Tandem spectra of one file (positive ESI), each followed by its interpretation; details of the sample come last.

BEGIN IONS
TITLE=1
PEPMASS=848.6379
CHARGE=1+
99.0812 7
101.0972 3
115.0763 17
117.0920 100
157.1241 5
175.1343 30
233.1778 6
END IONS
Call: [M+NH4]+ of C42H86O15, probably CC(O)COC(C)COC(C)COC(C)COC(C)COC(C)COC(C)COC(C)COC(C)COC(C)COC(C)COC(C)COC(C)COC(C)CO. (p = 0.77). Retention 976 s.
Chance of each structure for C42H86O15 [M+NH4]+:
  CC(O)COC(C)COC(C)COC(C)COC(C)COC(C)COC(C)COC(C)COC(C)COC(C)COC(C)COC(C)COC(C)COC(C)CO (77%)
  something else (23%)
Fragment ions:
  99.0812: C6H11O+
  115.0763: C6H11O2+
  117.0920: C6H13O2+
  157.1241: C9H17O2+
  175.1343: C9H19O3+
  233.1778: C12H25O4+

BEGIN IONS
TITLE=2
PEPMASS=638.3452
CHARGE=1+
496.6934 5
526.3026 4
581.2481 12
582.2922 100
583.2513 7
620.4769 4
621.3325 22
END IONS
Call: Formula candidates: C29H52NO14+, score 0.13. Retention 1045 s.

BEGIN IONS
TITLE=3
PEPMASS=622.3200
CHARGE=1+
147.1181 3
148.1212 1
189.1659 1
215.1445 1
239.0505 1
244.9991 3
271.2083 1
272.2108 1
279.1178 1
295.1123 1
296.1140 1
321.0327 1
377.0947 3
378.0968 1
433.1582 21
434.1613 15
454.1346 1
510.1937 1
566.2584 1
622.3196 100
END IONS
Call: Best ion formula, uncertain: C33H51O7P2+. The selected precursor is its M+1 isotope peak. (p = 0.73). Retention 1042 s.

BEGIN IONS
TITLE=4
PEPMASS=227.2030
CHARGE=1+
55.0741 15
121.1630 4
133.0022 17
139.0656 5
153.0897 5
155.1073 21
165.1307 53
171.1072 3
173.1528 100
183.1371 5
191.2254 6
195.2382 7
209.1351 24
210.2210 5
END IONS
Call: The ion is C14H27O2+. A better scan would help confirm this. Retention 1011 s.

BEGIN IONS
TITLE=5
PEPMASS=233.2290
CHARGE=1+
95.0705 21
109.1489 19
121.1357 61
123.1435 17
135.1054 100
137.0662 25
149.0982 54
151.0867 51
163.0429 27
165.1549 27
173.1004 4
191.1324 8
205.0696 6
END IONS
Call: The ion is C17H29+. A better scan would help confirm this. Much of the strong signal is not assigned to this ion. Retention 990 s.

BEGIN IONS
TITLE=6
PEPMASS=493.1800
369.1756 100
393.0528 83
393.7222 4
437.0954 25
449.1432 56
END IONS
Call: [M+NH4]+ of C22H25N3O7S; best candidate, uncertain: Ertapenem, CC(O)C1C(=O)N2C(C(=O)O)=C(SC3CNC(C(=O)Nc4cccc(C(=O)O)c4)C3)C(C)C12. (p = 0.65). Retention 980 s.
Chance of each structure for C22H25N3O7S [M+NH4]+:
  Ertapenem, CC(O)C1C(=O)N2C(C(=O)O)=C(SC3CNC(C(=O)Nc4cccc(C(=O)O)c4)C3)C(C)C12 (65%)
  something else (35%)
Fragment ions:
  369.1756: C19H29O5S+
  393.0528: C15H13N4O7S+
  449.1432: C21H25N2O7S+ (CH4N2 lost)

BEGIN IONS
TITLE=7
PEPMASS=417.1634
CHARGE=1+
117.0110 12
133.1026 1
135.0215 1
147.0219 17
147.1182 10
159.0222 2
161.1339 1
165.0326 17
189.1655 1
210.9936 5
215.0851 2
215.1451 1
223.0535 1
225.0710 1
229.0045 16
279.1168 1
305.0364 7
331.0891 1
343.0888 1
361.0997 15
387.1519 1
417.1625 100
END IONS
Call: Best ion formula, uncertain: C19H31O6P2+. (p = 0.81). Retention 943 s.
Fragment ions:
  135.0215: C4H8O3P+
  147.0219: C5H8O3P+
  147.1182: C11H15+
  159.0222: C6H8O3P+
  161.1339: C12H17+
  189.1655: C14H21+
  210.9936: C5H9O5P2+
  215.0851: C10H16O3P+
  215.1451: C15H19O+
  223.0535: C11H12O3P+
  229.0045: C5H11O6P2+
  279.1168: C15H20O3P+
  305.0364: C11H15O6P2+
  331.0891: C14H21O5P2+ (C5H10O lost)
  343.0888: C15H21O5P2+ (C4H10O lost)
  361.0997: C15H23O6P2+ (C4H8 lost)
  387.1519: C18H29O5P2+ (CH2O lost)
  417.1625: C19H31O6P2+ precursor

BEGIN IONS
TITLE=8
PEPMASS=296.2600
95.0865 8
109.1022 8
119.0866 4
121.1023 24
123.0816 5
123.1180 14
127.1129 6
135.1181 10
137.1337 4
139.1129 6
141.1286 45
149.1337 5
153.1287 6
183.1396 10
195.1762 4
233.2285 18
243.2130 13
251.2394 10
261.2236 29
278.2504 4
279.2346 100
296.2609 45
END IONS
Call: The ion is C18H34NO2+. A better scan would help confirm this. (p = 0.92). Retention 1057 s.
Fragment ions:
  95.0865: C7H11+
  109.1022: C8H13+
  121.1023: C9H13+
  123.0816: C8H11O+
  123.1180: C9H15+
  127.1129: C8H15O+
  135.1181: C10H15+
  139.1129: C9H15O+
  141.1286: C9H17O+
  149.1337: C11H17+
  153.1287: C10H17O+
  183.1396: C11H19O2+
  195.1762: C13H23O+
  233.2285: C17H29+ (CH5NO2 lost)
  243.2130: C18H27+ (2 H2O + NH3 lost)
  251.2394: C17H31O+ (CH3NO lost)
  261.2236: C18H29O+ (H2O + NH3 lost)
  278.2504: C18H32NO+ (H2O lost)
  279.2346: C18H31O2+ (NH3 lost)
  296.2609: C18H34NO2+ precursor

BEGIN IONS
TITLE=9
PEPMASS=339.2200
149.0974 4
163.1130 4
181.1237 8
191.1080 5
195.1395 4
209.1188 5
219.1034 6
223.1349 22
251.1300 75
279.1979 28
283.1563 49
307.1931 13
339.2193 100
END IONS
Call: C19H31O5+; most likely C19H30O5 as [M+H]+. No structure assigned. (p = 0.84). Retention 984 s.
Fragment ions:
  149.0974: C10H13O+
  163.1130: C11H15O+
  181.1237: C11H17O2+
  191.1080: C12H15O2+
  195.1395: C12H19O2+
  209.1188: C12H17O3+
  223.1349: C13H19O3+
  251.1300: C14H19O4+ (C5H12O lost)
  279.1979: C17H27O3+ (C2H4O2 lost)
  283.1563: C15H23O5+ (C4H8 lost)
  307.1931: C18H27O4+ (CH4O lost)
  339.2193: C19H31O5+ precursor

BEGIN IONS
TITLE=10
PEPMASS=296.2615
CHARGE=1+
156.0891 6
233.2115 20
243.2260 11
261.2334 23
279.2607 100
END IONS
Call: The ion is C18H34NO2+. A better scan would help confirm this. Much of the strong signal is not assigned to this ion. Retention 991 s.

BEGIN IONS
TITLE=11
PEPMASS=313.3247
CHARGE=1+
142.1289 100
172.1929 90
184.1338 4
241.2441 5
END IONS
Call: The ion is C19H41N2O+. A better scan would help confirm this. Retention 949 s.

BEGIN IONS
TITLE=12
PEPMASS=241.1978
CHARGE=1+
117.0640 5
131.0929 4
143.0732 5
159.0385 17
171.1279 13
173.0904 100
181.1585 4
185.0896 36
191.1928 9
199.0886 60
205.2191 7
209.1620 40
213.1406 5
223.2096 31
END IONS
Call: The ion is C18H25+. A better scan would help confirm this. Much of the strong signal is not assigned to this ion. Retention 1034 s.

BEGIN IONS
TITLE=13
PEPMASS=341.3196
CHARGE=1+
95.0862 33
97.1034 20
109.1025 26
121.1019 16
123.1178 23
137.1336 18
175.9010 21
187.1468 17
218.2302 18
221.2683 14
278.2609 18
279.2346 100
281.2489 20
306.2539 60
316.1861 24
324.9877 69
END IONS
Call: Best ion formula, uncertain: C20H41N2O2+. This spectrum alone may not be enough to confirm it. Retention 1017 s.

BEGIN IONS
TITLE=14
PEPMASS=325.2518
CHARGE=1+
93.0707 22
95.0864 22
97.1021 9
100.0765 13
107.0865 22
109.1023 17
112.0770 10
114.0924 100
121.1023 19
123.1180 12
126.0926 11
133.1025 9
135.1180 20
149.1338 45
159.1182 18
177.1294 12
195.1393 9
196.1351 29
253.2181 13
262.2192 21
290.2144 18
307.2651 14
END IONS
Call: Best ion formula, uncertain: C18H33N2O3+. Another ion of the same compound would help confirm this. (p = 0.73). Retention 1064 s.
Fragment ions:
  93.0707: C7H9+
  95.0864: C7H11+
  97.1021: C7H13+
  100.0765: C5H10NO+
  107.0865: C8H11+
  109.1023: C8H13+
  112.0770: C6H10NO+
  114.0924: C6H12NO+
  121.1023: C9H13+
  123.1180: C9H15+
  126.0926: C7H12NO+
  133.1025: C10H13+
  135.1180: C10H15+
  149.1338: C11H17+
  159.1182: C12H15+
  177.1294: C12H17O+
  195.1393: C12H19O2+
  196.1351: C11H18NO2+
  253.2181: C16H29O2+ (C2H4N2O lost)
  262.2192: C17H28NO+ (CH5NO2 lost)
  290.2144: C18H28NO2+ (H2O + NH3 lost)

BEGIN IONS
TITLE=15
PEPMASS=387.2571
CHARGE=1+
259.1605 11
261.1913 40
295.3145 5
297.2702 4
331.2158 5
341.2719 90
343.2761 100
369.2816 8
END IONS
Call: The ion is C24H35O4+. A better scan would help confirm this. Much of the strong signal is not assigned to this ion. Retention 951 s.

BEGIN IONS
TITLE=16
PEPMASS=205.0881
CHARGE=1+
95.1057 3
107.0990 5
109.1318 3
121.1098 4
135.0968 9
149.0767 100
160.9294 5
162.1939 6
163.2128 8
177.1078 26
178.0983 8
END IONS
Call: Best ion formula, uncertain: C12H13O3+. A better scan would help confirm this. Much of the strong signal is not assigned to this ion. Retention 958 s.

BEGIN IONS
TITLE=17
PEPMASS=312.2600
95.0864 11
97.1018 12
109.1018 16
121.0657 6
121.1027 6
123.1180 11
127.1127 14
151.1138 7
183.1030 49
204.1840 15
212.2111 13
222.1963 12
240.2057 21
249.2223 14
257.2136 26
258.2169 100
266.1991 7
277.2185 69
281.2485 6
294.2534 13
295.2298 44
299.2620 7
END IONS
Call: Fragments with one fitting formula: 109.1018 C8H13+, 97.1018 C7H13+, 95.0864 C7H11+. Retention 1002 s.

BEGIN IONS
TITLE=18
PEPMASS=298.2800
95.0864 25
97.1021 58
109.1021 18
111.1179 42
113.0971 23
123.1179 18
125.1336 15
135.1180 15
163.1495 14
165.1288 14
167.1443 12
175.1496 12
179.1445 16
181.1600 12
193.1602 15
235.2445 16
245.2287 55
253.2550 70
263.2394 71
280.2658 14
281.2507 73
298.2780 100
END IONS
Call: Fragments with one fitting formula: 97.1021 C7H13+, 95.0864 C7H11+. Retention 1025 s.

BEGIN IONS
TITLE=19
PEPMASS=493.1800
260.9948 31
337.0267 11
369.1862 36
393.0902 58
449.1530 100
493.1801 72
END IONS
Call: Formula candidates: C21H35O9P2+, score 0.47; C26H31NaO6P+, score 0.16. Retention 978 s.

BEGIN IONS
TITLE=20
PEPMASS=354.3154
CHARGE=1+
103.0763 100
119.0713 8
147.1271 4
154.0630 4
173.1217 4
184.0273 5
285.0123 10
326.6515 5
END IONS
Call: Fragments with one fitting formula: 119.0713 C5H11O3+, 103.0763 C5H11O2+. Retention 965 s.

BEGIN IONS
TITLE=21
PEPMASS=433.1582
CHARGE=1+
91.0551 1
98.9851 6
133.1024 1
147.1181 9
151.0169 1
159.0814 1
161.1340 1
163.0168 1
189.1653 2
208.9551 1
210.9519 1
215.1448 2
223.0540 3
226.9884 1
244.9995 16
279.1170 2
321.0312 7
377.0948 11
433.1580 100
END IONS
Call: Losses from the precursor: C4H8 to 377.0948. Fragments with one fitting formula: 161.1340 C12H17+, 147.1181 C11H15+. Formula candidates: C19H31O7P2+, score 0.38; C24H27NaO4P+, score 0.10. Retention 1066 s.

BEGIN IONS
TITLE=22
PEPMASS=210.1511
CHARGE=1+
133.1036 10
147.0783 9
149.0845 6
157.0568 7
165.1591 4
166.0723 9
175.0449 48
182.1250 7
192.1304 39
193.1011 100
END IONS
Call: Best ion formula, uncertain: C12H20NO2+. A better scan would help confirm this. Much of the strong signal is not assigned to this ion. Retention 1061 s.

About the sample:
Species: Mus musculus
Acquired on: LTQ Orbitrap Velos
Preparation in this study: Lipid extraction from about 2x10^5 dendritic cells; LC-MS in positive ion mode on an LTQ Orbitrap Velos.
Sample metadata: material: dendritic cells; time: 24 h; method: lipidomics, positive mode, LTQ Orbitrap Velos; treatment: mock inoculum
Title: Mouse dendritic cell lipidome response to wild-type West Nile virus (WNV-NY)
Tags: omics, proteomics, West Nile virus
MassIVE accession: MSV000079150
